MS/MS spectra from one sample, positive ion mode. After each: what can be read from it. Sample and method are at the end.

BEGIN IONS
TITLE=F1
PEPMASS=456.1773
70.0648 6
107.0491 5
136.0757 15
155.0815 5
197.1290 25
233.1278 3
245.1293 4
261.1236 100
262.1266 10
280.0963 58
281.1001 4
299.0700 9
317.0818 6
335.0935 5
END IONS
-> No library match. No confident formula. By mass alone: 155.0815 C7H11N2O2+, 136.0757 C8H10NO+, 70.0648 C4H8N+. It comes off at 117 s.

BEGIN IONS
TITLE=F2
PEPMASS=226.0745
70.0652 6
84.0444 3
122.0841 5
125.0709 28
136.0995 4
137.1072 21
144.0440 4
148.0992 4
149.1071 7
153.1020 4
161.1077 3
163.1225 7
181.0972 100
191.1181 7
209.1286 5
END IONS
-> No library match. No confident formula. By mass alone: 149.1071 C9H13N2+, 137.1072 C8H13N2+, 125.0709 C6H9N2O+, 70.0652 C4H8N+. It comes off at 171 s.

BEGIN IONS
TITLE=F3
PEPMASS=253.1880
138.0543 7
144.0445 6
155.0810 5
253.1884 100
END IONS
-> Ion formula C12H26N2NaO2+; adduct and structure open. This ion alone may not settle the call. It comes off at 313 s.

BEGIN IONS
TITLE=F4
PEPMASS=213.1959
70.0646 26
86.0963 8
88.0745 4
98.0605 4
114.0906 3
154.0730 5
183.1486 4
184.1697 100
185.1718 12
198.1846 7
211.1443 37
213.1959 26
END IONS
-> Ion formula probably C12H25N2O+. It comes off at 313 s.
Peak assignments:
  70.0646 C4H8N+
  86.0963 C5H12N+
  98.0605 C5H8NO+
  183.1486 C10H19N2O+ (C2H6 lost)
  184.1697 C11H22NO+ (CH3N lost)
  213.1959 C12H25N2O+ precursor

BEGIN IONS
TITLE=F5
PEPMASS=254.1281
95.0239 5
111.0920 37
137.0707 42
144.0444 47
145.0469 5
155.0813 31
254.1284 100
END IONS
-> Ion C15H16N3O+, likely [M+H]+ of C15H15N3O; structure open. It comes off at 327 s.
Peak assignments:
  95.0239 C4H3N2O+
  111.0920 C6H11N2+
  137.0707 C7H9N2O+
  144.0444 C9H6NO+
  254.1284 C15H16N3O+ precursor
Possible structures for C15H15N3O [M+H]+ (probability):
  CCCn1ccnc1C(=O)c1c[nH]c2ccccc12 (in silico) (0.11)
  2,3-bis(ethylideneamino)-1-(1H-indol-3-yl)prop-2-en-1-one, CC=NC=C(N=CC)C(=O)c1c[nH]c2ccccc12 (0.05)
  other (0.84)

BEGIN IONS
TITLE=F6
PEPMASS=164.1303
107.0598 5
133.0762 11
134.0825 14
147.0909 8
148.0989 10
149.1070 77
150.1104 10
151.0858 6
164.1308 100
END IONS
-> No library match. No confident formula. By mass alone: 149.1070 C9H13N2+, 107.0598 C6H7N2+. It comes off at 335 s.

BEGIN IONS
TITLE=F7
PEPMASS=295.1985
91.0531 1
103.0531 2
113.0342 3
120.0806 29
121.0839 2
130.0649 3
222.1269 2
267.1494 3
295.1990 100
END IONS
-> Ion C14H28N2NaO3+, likely [M+Na]+ of C14H28N2O3; structure open. This ion alone may not settle the call. It comes off at 387 s.
Peak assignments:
  113.0342 C4H5N2O2+
  120.0806 C8H10N+
  130.0649 C9H8N+
  295.1990 C14H28N2NaO3+ precursor

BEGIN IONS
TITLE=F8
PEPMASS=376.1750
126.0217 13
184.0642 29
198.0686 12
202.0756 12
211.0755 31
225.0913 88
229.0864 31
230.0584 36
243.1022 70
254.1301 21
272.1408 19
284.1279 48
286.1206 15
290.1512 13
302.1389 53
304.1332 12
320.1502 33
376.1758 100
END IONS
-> Ion formula probably C20H26NO6+. It comes off at 404 s.
Peak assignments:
  211.0755 C14H11O2+
  225.0913 C15H13O2+
  229.0864 C14H13O3+
  243.1022 C15H15O3+
  254.1301 C17H18O2+•
  272.1408 C17H20O3+•
  284.1279 C17H18NO3+ (C3H8O3 lost)
  286.1206 C17H18O4+•
  290.1512 C17H22O4+•
  302.1389 C17H20NO4+ (C3H6O2 lost)
  304.1332 C20H18NO2+ (H8O4 lost)
  320.1502 C17H22NO5+ (C3H4O lost)
  376.1758 C20H26NO6+ precursor

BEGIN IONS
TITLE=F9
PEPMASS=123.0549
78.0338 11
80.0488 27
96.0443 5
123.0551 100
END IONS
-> [M+H]+ of C6H6N2O; probably Nicotinamide, NC(=O)c1cccnc1 or a near isomer. It comes off at 404 s.
Peak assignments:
  78.0338 C5H4N+ (CH3NO lost)
  80.0488 C5H6N+ (HNCO lost)
  96.0443 C5H6NO+ (HCN lost)
  123.0551 C6H7N2O+ precursor
Possible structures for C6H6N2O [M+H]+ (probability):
  Nicotinamide, NC(=O)c1cccnc1 (0.45)
  other (0.55)

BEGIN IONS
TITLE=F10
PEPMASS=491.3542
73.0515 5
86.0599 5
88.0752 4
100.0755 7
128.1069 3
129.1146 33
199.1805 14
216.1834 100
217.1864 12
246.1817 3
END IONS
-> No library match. No confident formula. By mass alone: 100.0755 C5H10NO+, 86.0599 C4H8NO+. It comes off at 405 s.

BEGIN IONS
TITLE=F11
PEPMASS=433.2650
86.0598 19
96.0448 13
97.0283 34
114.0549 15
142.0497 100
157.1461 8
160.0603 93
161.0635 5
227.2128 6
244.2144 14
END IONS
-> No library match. No confident formula. By mass alone: 160.0603 C6H10NO4+, 142.0497 C6H8NO3+, 114.0549 C5H8NO2+, 97.0283 C5H5O2+, 96.0448 C5H6NO+, 86.0598 C4H8NO+. It comes off at 444 s.

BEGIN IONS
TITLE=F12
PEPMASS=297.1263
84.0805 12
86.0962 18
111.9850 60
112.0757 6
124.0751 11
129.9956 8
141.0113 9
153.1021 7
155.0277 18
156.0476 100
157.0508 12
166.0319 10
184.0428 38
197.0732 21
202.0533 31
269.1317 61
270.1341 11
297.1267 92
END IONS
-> Ion C14H21N2O3S+, likely [M+H]+ of C14H20N2O3S; structure open. It comes off at 447 s.
Peak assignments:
  84.0805 C5H10N+
  86.0962 C5H12N+
  111.9850 C4H2NOS+
  112.0757 C6H10NO+
  124.0751 C7H10NO+
  129.9956 C4H4NO2S+
  141.0113 C5H5N2OS+
  153.1021 C8H13N2O+
  155.0277 C6H7N2OS+
  156.0476 C7H10NOS+
  166.0319 C8H8NOS+
  184.0428 C8H10NO2S+
  197.0732 C9H13N2OS+
  202.0533 C8H12NO3S+ (C6H9N lost)
  269.1317 C13H21N2O2S+ (CO lost)
  297.1267 C14H21N2O3S+ precursor

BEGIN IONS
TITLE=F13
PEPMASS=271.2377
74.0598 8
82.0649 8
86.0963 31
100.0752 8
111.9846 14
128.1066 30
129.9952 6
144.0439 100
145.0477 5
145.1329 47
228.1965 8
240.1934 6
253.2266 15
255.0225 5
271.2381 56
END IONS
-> Ion C15H31N2O2+, likely [M+H]+ of C15H30N2O2; structure open. It comes off at 447 s.
Peak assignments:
  74.0598 C3H8NO+
  82.0649 C5H8N+
  86.0963 C5H12N+
  100.0752 C5H10NO+
  128.1066 C7H14NO+
  145.1329 C7H17N2O+
  228.1965 C13H26NO2+ (C2H5N lost)
  253.2266 C15H29N2O+ (H2O lost)
  271.2381 C15H31N2O2+ precursor
Possible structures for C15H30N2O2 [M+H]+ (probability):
  CCCCCCCC(=O)NCCCCCNC(C)=O (in silico) (0.20)
  other (0.80)

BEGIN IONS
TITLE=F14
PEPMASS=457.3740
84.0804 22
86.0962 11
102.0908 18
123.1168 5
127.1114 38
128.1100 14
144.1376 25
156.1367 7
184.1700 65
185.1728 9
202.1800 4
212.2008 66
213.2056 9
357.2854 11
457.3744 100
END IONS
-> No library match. Ranked ion formulas (unconfirmed): C24H49N4O4+ (84% of fragment height). If right, neutral C24H48N4O4, [M+H]+. Assuming C24H49N4O4+: assigned ions: 357.2854 C18H37N4O3+, 212.2008 C13H26NO+, 202.1800 C11H24NO2+, 184.1700 C11H22NO+, 144.1376 C8H18NO+, 127.1114 C8H15O+, 123.1168 C9H15+, 102.0908 C5H12NO+, 86.0962 C5H12N+, 84.0804 C5H10N+. It comes off at 450 s.

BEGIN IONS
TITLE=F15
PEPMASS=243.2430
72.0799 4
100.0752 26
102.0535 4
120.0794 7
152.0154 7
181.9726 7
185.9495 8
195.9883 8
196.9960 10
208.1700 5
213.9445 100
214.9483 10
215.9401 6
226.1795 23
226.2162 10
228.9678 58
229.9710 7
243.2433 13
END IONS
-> Ion formula C14H31N2O+; adduct and structure open. This scan alone may not settle the call. Some main peaks are unassigned, so the spectrum may be mixed. It comes off at 452 s.

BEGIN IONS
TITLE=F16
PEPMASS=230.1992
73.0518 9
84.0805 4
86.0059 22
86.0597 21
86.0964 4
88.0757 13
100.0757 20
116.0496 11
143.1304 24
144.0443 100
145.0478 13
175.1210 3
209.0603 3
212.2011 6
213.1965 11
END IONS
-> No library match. No confident formula. It comes off at 482 s.

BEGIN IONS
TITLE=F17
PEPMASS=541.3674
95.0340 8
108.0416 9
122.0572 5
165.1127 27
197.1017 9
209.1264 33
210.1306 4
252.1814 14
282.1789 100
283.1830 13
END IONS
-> Ion formula probably C24H50N6NaO6+. It comes off at 483 s.
Peak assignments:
  95.0340 C2H7O4+
  108.0416 C4H7NNaO+
  122.0572 C5H9NNaO+
  209.1264 C9H18N2NaO2+
  252.1814 C12H22N5O+
  282.1789 C12H25N3NaO3+

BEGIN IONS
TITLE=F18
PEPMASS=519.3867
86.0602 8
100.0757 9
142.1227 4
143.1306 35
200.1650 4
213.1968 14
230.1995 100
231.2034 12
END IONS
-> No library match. No confident formula. By mass alone: 100.0757 C5H10NO+, 86.0602 C4H8NO+. It comes off at 484 s.

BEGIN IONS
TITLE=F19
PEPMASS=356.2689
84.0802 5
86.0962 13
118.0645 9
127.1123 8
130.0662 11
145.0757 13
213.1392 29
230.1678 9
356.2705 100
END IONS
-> Ion formula probably C22H34N3O+. It comes off at 487 s.
Peak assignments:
  84.0802 C5H10N+
  86.0962 C5H12N+
  118.0645 C8H8N+
  127.1123 C8H15O+
  145.0757 C9H9N2+
  213.1392 C14H17N2+
  356.2705 C22H34N3O+ precursor
Possible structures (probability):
  CCCCCCCC(=O)N1Cc2ccccc2C(C2=C(C)N(C)NC2)C1 as [M+H]+ (0.11)
  CCCCCCOc1c(OC)cc(NC(C)CCCN)c2nccc(C)c12 as [M+H-H2O]+ (0.04)
  other (0.85)

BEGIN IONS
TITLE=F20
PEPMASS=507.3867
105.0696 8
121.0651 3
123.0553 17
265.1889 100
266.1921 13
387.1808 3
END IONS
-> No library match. No confident formula. By mass alone: 123.0553 C6H7N2O+, 105.0696 C8H9+. It comes off at 521 s.

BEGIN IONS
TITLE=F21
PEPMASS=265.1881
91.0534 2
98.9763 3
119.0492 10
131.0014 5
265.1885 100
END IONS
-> Ion formula probably C13H26N2NaO2+. This ion alone may not settle the call. It comes off at 522 s.
Peak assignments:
  91.0534 C7H7+
  119.0492 C8H7O+
  265.1885 C13H26N2NaO2+ precursor

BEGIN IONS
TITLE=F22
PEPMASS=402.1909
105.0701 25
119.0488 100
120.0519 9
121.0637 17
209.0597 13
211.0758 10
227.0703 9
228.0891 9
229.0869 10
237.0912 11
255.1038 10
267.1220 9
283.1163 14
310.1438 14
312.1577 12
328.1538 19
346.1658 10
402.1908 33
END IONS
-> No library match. No confident formula. By mass alone: 105.0701 C8H9+. It comes off at 522 s.

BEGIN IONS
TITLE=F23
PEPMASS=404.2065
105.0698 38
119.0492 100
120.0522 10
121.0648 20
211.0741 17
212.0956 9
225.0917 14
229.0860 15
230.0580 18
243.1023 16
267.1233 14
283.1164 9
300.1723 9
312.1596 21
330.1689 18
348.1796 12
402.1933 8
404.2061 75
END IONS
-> Ion formula probably C22H30NO6+. It comes off at 523 s.
Peak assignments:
  105.0698 C8H9+
  119.0492 C8H7O+
  121.0648 C8H9O+
  225.0917 C15H13O2+
  229.0860 C14H13O3+
  230.0580 C13H10O4+•
  243.1023 C15H15O3+
  267.1233 C14H19O5+
  312.1596 C19H22NO3+ (C3H8O3 lost)
  330.1689 C19H24NO4+ (C3H6O2 lost)
  348.1796 C19H26NO5+ (C3H4O lost)
  404.2061 C22H30NO6+ precursor

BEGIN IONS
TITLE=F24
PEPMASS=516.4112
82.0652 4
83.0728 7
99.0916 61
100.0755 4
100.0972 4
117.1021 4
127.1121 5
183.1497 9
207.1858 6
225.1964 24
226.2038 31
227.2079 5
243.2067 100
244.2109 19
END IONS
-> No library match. No confident formula. By mass alone: 127.1121 C8H15O+, 99.0916 C5H11N2+. It comes off at 528 s.

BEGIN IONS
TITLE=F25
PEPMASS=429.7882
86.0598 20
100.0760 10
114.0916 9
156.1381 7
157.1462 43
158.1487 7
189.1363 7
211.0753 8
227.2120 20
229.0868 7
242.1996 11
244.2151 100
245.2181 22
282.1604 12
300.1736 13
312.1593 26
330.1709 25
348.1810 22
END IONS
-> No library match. No confident formula. By mass alone: 156.1381 C9H18NO+, 114.0916 C6H12NO+, 100.0760 C5H10NO+, 86.0598 C4H8NO+. It comes off at 532 s.

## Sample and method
Organism: Burkholderia
Acquired on: impact
Sample metadata: strain: Burkholderia cenocepacia K56-2; extract: ethyl acetate; medium: LB
Study: Burkholderia trimethoprim LB
Keywords: Burkholderia, Trimethoprim
